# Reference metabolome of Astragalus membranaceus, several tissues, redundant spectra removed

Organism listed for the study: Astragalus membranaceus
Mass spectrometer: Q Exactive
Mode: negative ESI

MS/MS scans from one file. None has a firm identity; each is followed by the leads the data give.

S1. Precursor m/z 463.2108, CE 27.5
59.014,45 <C2H3O2-> | 78.959,445 <O3P-> | 96.970,41 <H2O4P-> | 152.996,999 <C3H6O5P-> | 171.007,27 | 209.155,34 | 277.218,62 <C18H29O2-> | 295.228,142 <C18H31O3-> | 329.232,50 | 463.204,380
Interpretation: C21H36O9P-; most likely C21H37O9P as [M-H]-. No structure assigned. Class: Glycerophospholipids. Estimated probability 0.87.

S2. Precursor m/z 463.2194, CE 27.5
59.014,515 <C2H3O2-> | 71.014,295 <C3H3O2-> | 85.030,165 <C4H5O2-> | 101.024,264 <C4H5O3-> | 113.024,203 <C5H5O3-> | 121.030,236 <C7H5O2-> | 135.045,170 <C8H7O2-> | 301.109,739 | 421.209,180 <C19H33O10- (loss of C2H2O)> | 463.218,999 <precursor>
Interpretation: Best ion formula, uncertain: C21H35O11-. Estimated probability 0.84.

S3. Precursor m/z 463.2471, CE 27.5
59.014,94 <C2H3O2-> | 78.959,33 | 110.985,69 <CH4O4P-> | 167.011,26 | 183.139,65 <C11H19O2-> | 185.022,38 | 195.139,254 <C12H19O2-> | 277.217,262 <C18H29O2-> | 295.228,999 <C18H31O3-> | 463.247,637 <precursor>
Interpretation: C22H40O8P-; most likely C22H41O8P as [M-H]-. No structure assigned. Estimated probability 0.84.
Ranked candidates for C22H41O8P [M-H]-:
  17% CCCCCC1OC1CC=CCCCCCCCC(=O)OCC(O)COP(=O)(O)OC (in silico)
  3% CCCCCC(O)C=CC=CCCCCCCCC(=O)OC(CO)COP(=O)(O)OC (in silico)
  80% none of these

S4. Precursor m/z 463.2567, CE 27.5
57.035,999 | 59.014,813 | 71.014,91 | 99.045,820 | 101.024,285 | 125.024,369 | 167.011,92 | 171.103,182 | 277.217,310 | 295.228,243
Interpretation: By mass alone: 171.103 C9H15O3-, 125.024 C6H5O3-, 101.024 C4H5O3-, 99.045 C5H7O2-, 71.014 C3H3O2-, 59.014 C2H3O2-, 57.035 C3H5O-. Tentative formulas, best first: C23H35N4O6- (score 0.10, explains 89%).

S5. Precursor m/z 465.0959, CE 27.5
252.043,258 <C15H8O4-•> | 267.066,999 <C16H11O4-> | 465.100,24 <precursor>
Interpretation: Likely Ononin, COc1ccc(-c2coc3cc(OC4OC(CO)C(O)C(O)C4O)ccc3c2=O)cc1 or a close isomer (C22H22O9, [M+Cl]-). Estimated probability 0.82.
Ranked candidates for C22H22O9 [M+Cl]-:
  28% COc1ccc2c(=O)c(-c3ccc(OC4OC(CO)C(O)C(O)C4O)cc3)coc2c1
  16% COc1ccc(-c2cc(=O)oc3cc(OC4OC(CO)C(O)C(O)C4O)ccc23)cc1
  12% Ononin, COc1ccc(-c2coc3cc(OC4OC(CO)C(O)C(O)C4O)ccc3c2=O)cc1
  44% none of these

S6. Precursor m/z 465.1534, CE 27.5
57.035,427 <C3H5O-> | 59.014,999 <C2H3O2-> | 71.014,269 <C3H3O2-> | 89.024,325 <C3H5O3-> | 99.045,671 <C5H7O2-> | 101.024,319 <C4H5O3-> | 125.024,251 <C6H5O3-> | 205.123,179 <C13H17O2-> | 249.112,260 | 429.177,707 <C20H29O10- (loss of HCl)>
Interpretation: C20H30ClO10-; most likely C20H30O10 as [M+Cl]-. No structure assigned. Estimated probability 0.89.
Ranked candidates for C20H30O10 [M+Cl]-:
  21% CC(C=CC(=O)O)=CC=CCC(OC1OC(CO)C(O)C(O)C1O)C(C)CC(=O)O
  79% none of these

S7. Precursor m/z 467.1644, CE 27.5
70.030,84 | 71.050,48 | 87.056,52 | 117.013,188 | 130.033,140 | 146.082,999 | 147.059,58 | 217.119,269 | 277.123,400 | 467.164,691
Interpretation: By mass alone: 146.082 C6H12NO3-, 87.056 C3H7N2O-, 70.030 C3H4NO-.

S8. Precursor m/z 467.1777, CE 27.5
59.014,461 <C2H3O2-> | 71.014,167 <C3H3O2-> | 73.029,146 <C3H5O2-> | 85.029,88 <C4H5O2-> | 101.024,267 <C4H5O3-> | 113.024,126 <C5H5O3-> | 161.045,121 <C6H9O5-> | 249.134,265 <C11H21O6-> | 381.177,115 <C16H29O10- (loss of C3H2O3)> | 423.188,999 <C18H31O11- (loss of CO2)>
Interpretation: C19H31O13-; most likely C19H32O13 as [M-H]-. No structure assigned. Estimated probability 0.78.

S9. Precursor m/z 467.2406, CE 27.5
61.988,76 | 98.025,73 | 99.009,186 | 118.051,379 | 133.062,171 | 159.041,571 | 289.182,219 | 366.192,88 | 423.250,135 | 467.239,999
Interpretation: By mass alone: 118.051 C4H8NO3-, 99.009 C4H3O3-, 98.025 C4H4NO2-. Tentative formulas, best first: C23H35N2O8- (score 0.27, explains 89%).

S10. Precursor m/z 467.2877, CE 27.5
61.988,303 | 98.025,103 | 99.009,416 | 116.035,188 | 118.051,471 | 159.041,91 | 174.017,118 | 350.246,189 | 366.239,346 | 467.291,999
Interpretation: By mass alone: 118.051 C4H8NO3-, 116.035 C4H6NO3-, 99.009 C4H3O3-, 98.025 C4H4NO2-. Tentative formulas, best first: C23H39N4O6- (score 0.34, explains 95%).

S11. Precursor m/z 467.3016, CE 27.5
59.014,460 <C2H3O2-> | 82.891,29 | 123.927,33 | 195.139,374 <C12H19O2-> | 211.134,234 <C12H19O3-> | 247.116,32 | 407.278,49 | 467.301,999 <precursor>
Interpretation: Best ion formula, uncertain: C26H43O7-. Estimated probability 0.87.

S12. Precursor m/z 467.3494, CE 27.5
59.014,999 <C2H3O2-> | 152.996,99 | 239.202,188 <C15H27O2-> | 361.324,40 <C23H41N2O-> | 407.328,413 <C24H43N2O3- (loss of C2H4O2)>
Interpretation: Best ion formula, uncertain: C26H47N2O5-. Estimated probability 0.74.

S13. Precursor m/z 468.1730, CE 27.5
57.035,341 <C3H5O-> | 59.014,319 <C2H3O2-> | 61.988,999 | 71.014,81 <C3H3O2-> | 73.029,39 | 99.045,287 <C5H7O2-> | 101.024,112 <C4H5O3-> | 125.024,106 <C6H5O3-> | 405.177,410 | 468.171,44 <precursor>
Interpretation: Best ion formula, uncertain: C18H30NO13-. Estimated probability 0.51.

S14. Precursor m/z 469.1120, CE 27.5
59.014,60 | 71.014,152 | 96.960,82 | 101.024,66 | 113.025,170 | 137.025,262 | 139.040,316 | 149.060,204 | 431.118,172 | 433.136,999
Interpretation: Mass differences fit HCl to 433.136. By mass alone: 139.040 C7H7O3-, 113.025 C5H5O3-, 71.014 C3H3O2-, 59.014 C2H3O2-. Commonly read as 113.025 (hexuronic acid or hexose fragment), though other structures fit.

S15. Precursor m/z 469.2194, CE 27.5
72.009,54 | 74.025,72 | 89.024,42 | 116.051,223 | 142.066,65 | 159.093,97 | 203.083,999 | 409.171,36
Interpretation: Tentative formulas, best first: C22H33N2O9- (score 0.76, explains 95%). Top candidate: [M-H]- of C22H34N2O9. If C22H33N2O9-: fragments: 203.083 C11H11N2O2-, 159.093 C10H11N2-, 142.066 C10H8N-, 116.051 C8H6N-, 89.024 C3H5O3-, 74.025 C2H4NO2-, 72.009 C2H2NO2-.

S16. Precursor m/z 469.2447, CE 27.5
99.009,71 <C4H3O3-> | 113.996,490 <C4H2O4-•> | 156.006,454 <C6H4O5-•> | 174.017,999 <C6H6O6-•> | 223.134,63 <C13H19O3-> | 333.209,58 | 369.227,391 | 409.223,615 <C22H33O7- (loss of C2H4O2)> | 451.235,143 <C24H35O8- (loss of H2O)> | 469.244,283 <precursor>
Interpretation: Best ion formula, uncertain: C24H37O9-. Estimated probability 0.82.

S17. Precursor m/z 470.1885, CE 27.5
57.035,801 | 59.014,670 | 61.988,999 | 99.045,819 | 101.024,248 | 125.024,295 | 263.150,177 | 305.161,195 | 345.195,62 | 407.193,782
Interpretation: Tentative formulas, best first: C18H32NO13- (score 0.87, explains 90%); C19H36NO8S2- (score 0.11, explains 93%). If C18H32NO13-: main product ions: 305.161 C14H25O7-, 263.150 C12H23O6-, 125.024 C6H5O3-, 101.024 C4H5O3-, 99.045 C5H7O2-, 59.014 C2H3O2-, 57.035 C3H5O-.

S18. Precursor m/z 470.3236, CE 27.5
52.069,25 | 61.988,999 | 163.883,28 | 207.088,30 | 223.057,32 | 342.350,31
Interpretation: Tentative formulas, best first: C24H44N3O6- (score 0.37, explains 73%).

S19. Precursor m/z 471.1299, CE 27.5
252.043,618 <C15H8O4-•> | 267.066,999 <C16H11O4->
Interpretation: Tentatively Formononetin 7-O-(6''-acetylglcoside), COc1ccc(-c2coc3cc(OC4OC(COC(C)=O)C(O)C(O)C4O)ccc3c2=O)cc1 or a related isomer (C24H24O10, [M-H]-). Estimated probability 0.51.
Ranked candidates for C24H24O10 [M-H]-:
  12% Formononetin 7-O-(6''-acetylglcoside), COc1ccc(-c2coc3cc(OC4OC(COC(C)=O)C(O)C(O)C4O)ccc3c2=O)cc1
  88% none of these

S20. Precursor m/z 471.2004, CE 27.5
57.035,491 <C3H5O-> | 59.014,999 <C2H3O2-> | 71.014,119 <C3H3O2-> | 99.045,407 <C5H7O2-> | 101.024,257 <C4H5O3-> | 113.025,77 <C5H5O3-> | 125.024,130 <C6H5O3-> | 333.193,98 <C16H29O7-> | 411.239,105 | 435.224,581 <C20H35O10- (loss of HCl)>
Interpretation: Best ion formula, uncertain: C20H36ClO10-. Estimated probability 0.56.
Ranked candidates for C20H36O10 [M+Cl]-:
  16% CCCCCC(CC)OC1OC(COC(=O)CC(C)(O)CC(=O)O)C(O)C(O)C1O
  84% none of these

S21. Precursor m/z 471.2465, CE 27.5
74.025,68 <C2H4NO2-> | 116.072,283 <C5H10NO2-> | 128.035,984 <C5H6NO3-> | 130.051,90 <C5H8NO3-> | 131.046,108 <C4H7N2O3-> | 166.087,133 <C9H12NO2-> | 183.114,379 <C9H15N2O2-> | 203.083,239 <C11H11N2O2-> | 227.104,366 <C10H15N2O4-> | 471.247,999 <precursor>
Interpretation: Best ion formula, uncertain: C21H35N4O8-. Estimated probability 0.58.

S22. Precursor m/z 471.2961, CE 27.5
107.050,20 | 277.217,999 <C18H29O2->
Interpretation: Best ion formula, uncertain: C25H43O8-. Estimated probability 0.80.
Ranked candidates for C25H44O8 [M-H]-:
  22% Cordyglycoside A, CCCCCCCC(C=CC=CCCCCCC(=O)O)OC1OC(CO)C(OC)C(O)C1O
  78% none of these

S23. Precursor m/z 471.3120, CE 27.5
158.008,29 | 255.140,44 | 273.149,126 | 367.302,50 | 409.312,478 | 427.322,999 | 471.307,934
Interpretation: Mass differences fit CO2 to 427.322. Tentative formulas, best first: C29H43O5- (score 0.89, explains 80%). Top candidate: [M-H]- of C29H44O5. If C29H43O5-: fragment formulas: 427.322 C28H43O3-, 409.312 C28H41O2-, 367.302 C26H39O-, 255.140 C17H19O2-.

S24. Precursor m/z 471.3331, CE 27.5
90.087,34 | 97.066,77 <C6H9O-> | 125.097,999 <C8H13O-> | 187.098,508 <C9H15O4-> | 227.202,711 <C14H27O2-> | 243.124,48 <C12H19O5-> | 261.134,74 | 425.342,39 | 427.324,56 | 427.964,39
Interpretation: Best ion formula, uncertain: C26H47O7-.

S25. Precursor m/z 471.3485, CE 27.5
54.024,21 | 57.035,38 <C3H5O-> | 83.050,36 <C5H7O-> | 125.061,25 <C7H9O2-> | 241.219,21 | 326.835,21 | 383.336,24 | 427.321,68 <C28H43O3- (loss of C2H4O)> | 446.433,22 | 471.351,999 <precursor>
Interpretation: Best ion formula, uncertain: C30H47O4-. Estimated probability 0.81.

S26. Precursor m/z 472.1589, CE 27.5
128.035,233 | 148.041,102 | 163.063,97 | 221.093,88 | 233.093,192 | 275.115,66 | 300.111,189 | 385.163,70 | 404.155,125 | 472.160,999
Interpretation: By mass alone: 128.035 C5H6NO3-.

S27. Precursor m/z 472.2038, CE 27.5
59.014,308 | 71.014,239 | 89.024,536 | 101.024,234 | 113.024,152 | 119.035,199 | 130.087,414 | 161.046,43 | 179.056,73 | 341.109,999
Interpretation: By mass alone: 130.087 C6H12NO2-, 119.035 C4H7O4-, 113.024 C5H5O3-, 101.024 C4H5O3-, 89.024 C3H5O3-, 71.014 C3H3O2-, 59.014 C2H3O2-. Commonly read as 113.024 (hexuronic acid or hexose fragment), 89.024 (lactate), though other structures fit.

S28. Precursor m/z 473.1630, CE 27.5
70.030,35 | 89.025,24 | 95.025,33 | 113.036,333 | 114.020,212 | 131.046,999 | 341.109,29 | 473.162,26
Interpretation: By mass alone: 114.020 C4H4NO3-, 113.036 C4H5N2O2-.

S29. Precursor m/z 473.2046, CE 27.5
74.025,430 <C2H4NO2-> | 116.050,102 <C8H6N-> | 131.046,90 <C4H7N2O3-> | 153.103,82 <C8H13N2O-> | 167.119,89 <C9H15N2O-> | 203.083,629 <C11H11N2O2-> | 229.119,282 <C10H17N2O4-> | 358.178,279 <C19H24N3O4-> | 455.194,88 <C23H27N4O6- (loss of H2O)> | 473.204,999 <precursor>
Interpretation: Best ion formula, uncertain: C23H29N4O7-. Estimated probability 0.87.

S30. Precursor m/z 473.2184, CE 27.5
59.014,999 <C2H3O2->
Interpretation: C26H33O8-; most likely C26H34O8 as [M-H]-. No structure assigned. Estimated probability 0.71.
Ranked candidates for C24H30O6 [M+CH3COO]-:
  16% CC(=O)OCC(=O)C1(O)C(C)CC2C3CCC4=CC(=O)C=CC4(C)C3C(=O)CC21C
  84% none of these

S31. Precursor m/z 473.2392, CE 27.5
59.014,999 <C2H3O2-> | 413.220,47 <C21H33O8- (loss of C2H4O2)> | 473.243,46 <precursor>
Interpretation: C23H37O10-; most likely C23H38O10 as [M-H]-. No structure assigned. Estimated probability 0.76.

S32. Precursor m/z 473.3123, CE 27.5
279.233,999 <C18H31O2-> | 429.336,52 | 443.354,33
Interpretation: Best ion formula, uncertain: C25H45O8-. Estimated probability 0.69.
Ranked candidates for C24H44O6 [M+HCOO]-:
  15% CCCCCC=CCC=CCCCCCCCC(=O)OCC(O)COCC(O)CO (in silico)
  85% none of these

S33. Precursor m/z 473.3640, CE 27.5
59.014,16 <C2H3O2-> | 69.035,5 <C4H5O-> | 357.320,8 | 385.350,32 | 401.343,37 <C27H45O2- (loss of C3H4O2)> | 409.349,14 <C29H45O- (loss of CH2O2 + H2O)> | 411.327,7 <C28H43O2- (loss of C2H6O2)> | 427.358,30 <C29H47O2- (loss of CH2O2)> | 429.341,19 | 473.367,999 <precursor>
Interpretation: Best ion formula, uncertain: C30H49O4-. Estimated probability 0.90.

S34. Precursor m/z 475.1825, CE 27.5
59.014,266 <C2H3O2-> | 71.014,245 <C3H3O2-> | 73.029,99 <C3H5O2-> | 85.030,117 <C4H5O2-> | 89.024,206 <C3H5O3-> | 101.024,256 <C4H5O3-> | 113.024,116 <C5H5O3-> | 131.035,81 <C5H7O4-> | 161.046,104 <C6H9O5-> | 415.161,999 <C19H27O10- (loss of C2H4O2)>
Interpretation: Tentatively CC1OC(OCc2ccccc2)C(O)C(OC2OC(CO)C(O)C(O)C2O)C1O or a related isomer (C19H28O10, [M+CH3COO]-). Estimated probability 0.51.
